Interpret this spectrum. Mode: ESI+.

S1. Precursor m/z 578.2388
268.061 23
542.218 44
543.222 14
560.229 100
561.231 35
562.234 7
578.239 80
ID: Formula candidates: C30H37NNaO9+ (score 0.26, explains 84%). Mass differences fit H2O to 560.229, 2 H2O to 542.218. Retention time: 3.1 min.

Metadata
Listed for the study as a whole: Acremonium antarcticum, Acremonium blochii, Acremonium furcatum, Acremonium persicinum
Mass spectrometer: impact HD
Preparation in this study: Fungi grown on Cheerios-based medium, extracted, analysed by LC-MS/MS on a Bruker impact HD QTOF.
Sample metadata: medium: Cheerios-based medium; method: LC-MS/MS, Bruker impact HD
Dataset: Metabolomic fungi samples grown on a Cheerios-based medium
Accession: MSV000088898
